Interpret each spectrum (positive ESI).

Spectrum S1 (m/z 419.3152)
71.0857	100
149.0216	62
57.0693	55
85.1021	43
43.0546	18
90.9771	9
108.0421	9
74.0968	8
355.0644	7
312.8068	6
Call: Tentative composition C26H43O4+. This spectrum alone may not be enough to confirm it.
Annotated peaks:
71.0857 C5H11+
57.0693 C4H9+
43.0546 C3H7+

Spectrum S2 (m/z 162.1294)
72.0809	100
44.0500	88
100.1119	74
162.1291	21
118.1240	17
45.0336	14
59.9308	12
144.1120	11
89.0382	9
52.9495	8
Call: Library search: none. Formula: undetermined. Fragments with one fitting formula: 100.1119 C6H14N+, 72.0809 C4H10N+, 44.0500 C2H6N+.

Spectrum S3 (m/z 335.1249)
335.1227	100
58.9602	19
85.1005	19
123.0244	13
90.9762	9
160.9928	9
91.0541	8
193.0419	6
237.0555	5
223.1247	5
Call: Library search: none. Formula: undetermined. Fragments with one fitting formula: 91.0541 C7H7+, 85.1005 C6H13+. Commonly read as 91.0541 (benzyl or tropylium), though other structures fit.

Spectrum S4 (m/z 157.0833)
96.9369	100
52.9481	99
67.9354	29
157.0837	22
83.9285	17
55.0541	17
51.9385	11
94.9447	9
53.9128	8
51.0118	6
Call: Reads as inorganic or metal-containing ion.

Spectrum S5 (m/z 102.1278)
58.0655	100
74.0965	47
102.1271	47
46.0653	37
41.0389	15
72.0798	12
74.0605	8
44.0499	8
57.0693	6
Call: [M+H]+ of C6H15N, probably Triethylamine, CCN(CC)CC.
Annotated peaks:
102.1271 precursor
74.0965 C4H12N+
72.0798 C4H10N+
58.0655 C3H8N+
57.0693 C4H9+
46.0653 C2H8N+
44.0499 C2H6N+
41.0389 C3H5+
Candidates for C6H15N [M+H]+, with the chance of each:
Triethylamine, CCN(CC)CC 80%
other 20%

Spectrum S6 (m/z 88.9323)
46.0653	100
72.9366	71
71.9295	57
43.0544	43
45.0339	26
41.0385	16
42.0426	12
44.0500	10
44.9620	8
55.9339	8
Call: Probably not a sample metabolite as such: iron adduct ion, FeHO2+.

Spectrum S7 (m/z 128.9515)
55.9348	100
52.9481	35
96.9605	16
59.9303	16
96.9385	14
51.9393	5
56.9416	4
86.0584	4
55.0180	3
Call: Reads as inorganic or metal-containing ion.

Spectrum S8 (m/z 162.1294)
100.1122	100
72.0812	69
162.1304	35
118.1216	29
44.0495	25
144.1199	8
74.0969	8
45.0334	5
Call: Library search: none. Formula: undetermined. Fragments with one fitting formula: 100.1122 C6H14N+, 44.0495 C2H6N+.

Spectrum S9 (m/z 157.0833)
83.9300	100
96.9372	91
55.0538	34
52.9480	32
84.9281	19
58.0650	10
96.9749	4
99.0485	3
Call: Reads as inorganic or metal-containing ion.

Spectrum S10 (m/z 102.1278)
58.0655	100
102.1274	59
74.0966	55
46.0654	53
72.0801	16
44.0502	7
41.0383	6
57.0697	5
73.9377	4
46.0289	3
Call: [M+H]+ of C6H15N, probably Triethylamine, CCN(CC)CC. Likely class: Organonitrogen compounds.
Annotated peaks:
102.1274 precursor
74.0966 C4H12N+
72.0801 C4H10N+
58.0655 C3H8N+
57.0697 C4H9+
46.0654 C2H8N+
44.0502 C2H6N+
41.0383 C3H5+
Candidates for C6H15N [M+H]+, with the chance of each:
Triethylamine, CCN(CC)CC 80%
other 20%

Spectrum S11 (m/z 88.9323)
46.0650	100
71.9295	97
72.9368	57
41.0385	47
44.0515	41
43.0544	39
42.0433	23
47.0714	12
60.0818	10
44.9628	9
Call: Probably not a sample metabolite as such: iron adduct ion, FeHO2+.

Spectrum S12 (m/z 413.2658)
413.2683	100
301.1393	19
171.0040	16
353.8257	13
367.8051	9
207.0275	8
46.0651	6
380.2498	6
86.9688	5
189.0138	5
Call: [M+Na]+ of C24H38O4; a weak lead is Diisooctyl phthalate, CC(C)CCCCCOC(=O)c1ccccc1C(=O)OCCCCCC(C)C or something close to it.

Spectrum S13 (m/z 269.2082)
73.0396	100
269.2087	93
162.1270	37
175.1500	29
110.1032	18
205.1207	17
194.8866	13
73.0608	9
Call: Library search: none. Formula: undetermined.

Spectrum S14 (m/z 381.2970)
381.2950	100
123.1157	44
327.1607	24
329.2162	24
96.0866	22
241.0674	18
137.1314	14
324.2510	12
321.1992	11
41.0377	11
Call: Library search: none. Formula: undetermined. Fragments with one fitting formula: 137.1314 C10H17+, 123.1157 C9H15+, 41.0377 C3H5+.

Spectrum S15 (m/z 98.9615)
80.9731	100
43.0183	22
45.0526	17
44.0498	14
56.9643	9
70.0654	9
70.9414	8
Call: Reads as inorganic or metal-containing ion.

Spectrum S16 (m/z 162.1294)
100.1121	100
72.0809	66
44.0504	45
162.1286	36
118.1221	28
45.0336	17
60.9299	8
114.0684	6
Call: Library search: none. Formula: undetermined. Fragments with one fitting formula: 100.1121 C6H14N+, 72.0809 C4H10N+.

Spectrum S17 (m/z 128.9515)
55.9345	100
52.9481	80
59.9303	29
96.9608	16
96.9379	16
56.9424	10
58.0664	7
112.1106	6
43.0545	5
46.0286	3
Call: Reads as inorganic or metal-containing ion.

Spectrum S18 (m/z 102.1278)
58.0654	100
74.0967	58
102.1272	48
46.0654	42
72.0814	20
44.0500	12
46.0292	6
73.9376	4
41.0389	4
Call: [M+H]+ of C6H15N, probably Triethylamine, CCN(CC)CC. Likely class: Organonitrogen compounds.
Annotated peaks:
102.1272 precursor
74.0967 C4H12N+
72.0814 C4H10N+
58.0654 C3H8N+
46.0654 C2H8N+
44.0500 C2H6N+
41.0389 C3H5+
Candidates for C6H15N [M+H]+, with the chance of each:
Triethylamine, CCN(CC)CC 80%
other 20%

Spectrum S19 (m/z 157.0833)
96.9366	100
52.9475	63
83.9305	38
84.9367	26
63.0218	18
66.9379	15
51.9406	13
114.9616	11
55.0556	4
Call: Reads as inorganic or metal-containing ion.

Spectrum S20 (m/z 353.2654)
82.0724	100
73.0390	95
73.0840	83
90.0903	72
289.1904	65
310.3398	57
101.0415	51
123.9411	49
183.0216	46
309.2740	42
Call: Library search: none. Formula: undetermined. Neutral losses: CO2 to 309.2740. Fragments with one fitting formula: 90.0903 C4H12NO+, 73.0390 C2H5N2O+.

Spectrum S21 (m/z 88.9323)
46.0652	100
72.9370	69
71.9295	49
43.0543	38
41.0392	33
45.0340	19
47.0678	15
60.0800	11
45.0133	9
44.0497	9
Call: Probably not a sample metabolite as such: iron adduct ion, FeHO2+.

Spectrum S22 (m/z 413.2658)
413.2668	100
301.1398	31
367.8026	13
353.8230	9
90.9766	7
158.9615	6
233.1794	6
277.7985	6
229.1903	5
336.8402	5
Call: [M+Na]+ of C24H38O4; a weak lead is Diisooctyl phthalate, CC(C)CCCCCOC(=O)c1ccccc1C(=O)OCCCCCC(C)C or something close to it.

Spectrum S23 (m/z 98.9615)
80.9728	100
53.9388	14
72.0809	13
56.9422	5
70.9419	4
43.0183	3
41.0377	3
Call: Reads as inorganic or metal-containing ion.

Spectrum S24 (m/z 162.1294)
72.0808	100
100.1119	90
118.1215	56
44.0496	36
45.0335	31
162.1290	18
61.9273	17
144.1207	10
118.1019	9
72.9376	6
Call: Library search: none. Formula: undetermined. Fragments with one fitting formula: 100.1119 C6H14N+, 72.0808 C4H10N+, 44.0496 C2H6N+.

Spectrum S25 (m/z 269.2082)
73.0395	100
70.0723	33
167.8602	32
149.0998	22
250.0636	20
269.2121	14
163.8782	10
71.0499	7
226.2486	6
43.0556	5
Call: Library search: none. Formula: undetermined.

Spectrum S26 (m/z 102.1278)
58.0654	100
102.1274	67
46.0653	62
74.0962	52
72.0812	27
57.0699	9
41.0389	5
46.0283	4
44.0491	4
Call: [M+H]+ of C6H15N, probably Triethylamine, CCN(CC)CC. Likely class: Organonitrogen compounds.
Annotated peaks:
102.1274 precursor
74.0962 C4H12N+
72.0812 C4H10N+
58.0654 C3H8N+
57.0699 C4H9+
46.0653 C2H8N+
44.0491 C2H6N+
41.0389 C3H5+
Candidates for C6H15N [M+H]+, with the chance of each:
Triethylamine, CCN(CC)CC 80%
other 20%

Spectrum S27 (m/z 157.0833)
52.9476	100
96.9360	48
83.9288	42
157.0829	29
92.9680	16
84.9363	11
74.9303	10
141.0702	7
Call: Reads as inorganic or metal-containing ion.

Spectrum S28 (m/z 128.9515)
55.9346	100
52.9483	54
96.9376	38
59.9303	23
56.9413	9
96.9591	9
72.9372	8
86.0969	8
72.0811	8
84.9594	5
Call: Reads as inorganic or metal-containing ion.

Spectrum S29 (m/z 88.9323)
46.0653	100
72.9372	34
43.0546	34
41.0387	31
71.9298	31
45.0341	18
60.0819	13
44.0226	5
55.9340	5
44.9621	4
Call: Probably not a sample metabolite as such: iron adduct ion, FeHO2+.

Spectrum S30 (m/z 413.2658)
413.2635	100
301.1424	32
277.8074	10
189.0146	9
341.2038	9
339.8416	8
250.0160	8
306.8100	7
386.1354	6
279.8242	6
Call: The ion is C24H38NaO4+.

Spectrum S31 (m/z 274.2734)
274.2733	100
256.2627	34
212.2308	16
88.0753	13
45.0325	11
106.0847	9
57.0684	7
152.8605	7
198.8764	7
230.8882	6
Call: The ion is C16H36NO2+.

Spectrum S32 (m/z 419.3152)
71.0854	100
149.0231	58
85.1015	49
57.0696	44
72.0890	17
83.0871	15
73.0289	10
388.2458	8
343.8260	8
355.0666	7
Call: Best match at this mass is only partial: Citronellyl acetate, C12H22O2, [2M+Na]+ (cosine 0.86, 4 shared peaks). Formula candidates: C26H43O4+ 0.73. Top candidate: [M+H]+ of C26H42O4. Assuming C26H43O4+: assigned ions: 149.0231 C8H5O3+, 85.1015 C6H13+, 73.0289 C3H5O2+, 71.0854 C5H11+, 57.0696 C4H9+.

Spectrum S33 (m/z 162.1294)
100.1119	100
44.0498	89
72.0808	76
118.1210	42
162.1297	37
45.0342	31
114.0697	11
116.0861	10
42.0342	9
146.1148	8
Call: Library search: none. Formula: undetermined. Fragments with one fitting formula: 100.1119 C6H14N+, 72.0808 C4H10N+, 44.0498 C2H6N+, 42.0342 C2H4N+.

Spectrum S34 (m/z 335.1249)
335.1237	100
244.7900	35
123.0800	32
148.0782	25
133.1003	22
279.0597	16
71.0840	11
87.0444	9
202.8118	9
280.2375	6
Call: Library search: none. Formula: undetermined. Fragments with one fitting formula: 133.1003 C10H13+, 87.0444 C4H7O2+.

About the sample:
Sample origin: Homo sapiens
MS platform: 6545 Q-TOF LC/MS
Study: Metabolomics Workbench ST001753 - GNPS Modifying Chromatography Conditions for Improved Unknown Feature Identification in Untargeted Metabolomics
Keywords: GNPS
Repository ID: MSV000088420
